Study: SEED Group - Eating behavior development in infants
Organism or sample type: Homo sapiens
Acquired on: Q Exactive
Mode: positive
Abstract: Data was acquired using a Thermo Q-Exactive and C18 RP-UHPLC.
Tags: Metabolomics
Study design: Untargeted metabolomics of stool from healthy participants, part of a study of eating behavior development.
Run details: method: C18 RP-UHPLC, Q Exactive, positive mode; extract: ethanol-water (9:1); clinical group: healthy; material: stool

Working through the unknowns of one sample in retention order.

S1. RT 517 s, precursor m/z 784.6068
dominant (over 50%): 357.279 [C24H37O2+]
minor (4 to 15%): 81.070 [C6H9+],87.044 [C4H7O2+],89.060,95.086 [C7H11+],133.086,161.133 [C12H17+],171.138 [C10H19O2+],184.073,215.180 [C16H23+],227.201 [C14H27O2+],321.256,339.269 [C24H35O+],358.279
ID: Tentative composition C48H82NO7+. Another ion of the same compound would help confirm this. Estimated probability 0.50.

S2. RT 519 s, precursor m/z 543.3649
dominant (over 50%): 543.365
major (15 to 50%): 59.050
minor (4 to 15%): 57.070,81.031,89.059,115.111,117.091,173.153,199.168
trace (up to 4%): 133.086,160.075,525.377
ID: Small ions: 117.091 C6H13O2+, 89.059 C4H9O2+, 59.050 C3H7O+, 57.070 C4H9+. Formula candidates: C31H52NaO6+, score 0.15. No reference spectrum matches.

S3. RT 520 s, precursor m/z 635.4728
dominant (over 50%): 171.138 [C10H19O2+],227.201 [C14H27O2+],311.294 [C20H39O2+],337.310 [C22H41O2+]
major (15 to 50%): 89.060,226.951
minor (4 to 15%): 57.070 [C4H9+],90.977,114.067,133.086,158.964,199.169 [C12H23O2+],255.233 [C16H31O2+],312.297
ID: Tentative composition C34H67O10+. Estimated probability 0.61.
Chance of each structure for C34H66O10 [M+H]+: CCCCCCCCCCCC(=O)OCCOCCOCCOCCOCCOCCOCCOC(=O)CCCCCCC 44%; something else 56%

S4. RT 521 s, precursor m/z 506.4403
dominant (over 50%): 59.050 [C3H7O+],89.060,311.294
major (15 to 50%): 57.070 [C4H9+],71.086 [C5H11+],87.044 [C4H7O2+],133.086,177.112,312.297,439.340
minor (4 to 15%): 85.101 [C6H13+],90.055,97.101 [C7H13+],117.091 [C6H13O2+]
ID: [M+NH4]+ of C28H56O6; probably 2-[2-[2-(2-ethoxyethoxy)ethoxy]ethoxy]ethyl octadecanoate, CCCCCCCCCCCCCCCCCC(=O)OCCOCCOCCOCCOCC or a near isomer. Estimated probability 0.71.
Chance of each structure for C28H56O6 [M+NH4]+: 2-[2-[2-(2-ethoxyethoxy)ethoxy]ethoxy]ethyl octadecanoate, CCCCCCCCCCCCCCCCCC(=O)OCCOCCOCCOCCOCC 71%; something else 29%

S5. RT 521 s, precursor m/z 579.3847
dominant (over 50%): 579.385 [C31H56NaO8+ precursor]
major (15 to 50%): 57.070 [C4H9+],81.070 [C6H9+],95.085 [C7H11+],171.138 [C10H19O2+],311.294 [C20H39O2+],459.342 [C27H48NaO4+],519.364 [C29H52NaO6+ loss of C2H4O2]
minor (4 to 15%): 59.050 [C3H7O+],67.054 [C5H7+],69.070 [C5H9+],97.101 [C7H13+],109.101 [C8H13+],227.200 [C14H27O2+]
ID: Tentative composition C31H56NaO8+. Estimated probability 0.56.

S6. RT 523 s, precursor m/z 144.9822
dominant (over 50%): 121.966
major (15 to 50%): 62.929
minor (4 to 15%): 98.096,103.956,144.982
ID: Likely inorganic or metal-containing ion. Estimated probability 0.80.

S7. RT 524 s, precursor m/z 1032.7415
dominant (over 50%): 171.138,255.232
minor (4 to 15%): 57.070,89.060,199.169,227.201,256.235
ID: Small ions: 171.138 C10H19O2+, 89.060 C4H9O2+, 57.070 C4H9+. No formula scored well. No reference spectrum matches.

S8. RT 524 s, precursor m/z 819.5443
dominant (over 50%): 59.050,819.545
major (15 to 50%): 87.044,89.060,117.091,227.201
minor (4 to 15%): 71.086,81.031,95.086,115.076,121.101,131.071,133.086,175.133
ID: Small ions: 131.071 C6H11O3+, 121.101 C9H13+, 117.091 C6H13O2+, 115.076 C6H11O2+, 95.086 C7H11+, 89.060 C4H9O2+, 87.044 C4H7O2+, 71.086 C5H11+, 59.050 C3H7O+. Commonly read as 89.060 (polyethylene glycol unit), though other structures fit. No formula scored well. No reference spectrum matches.
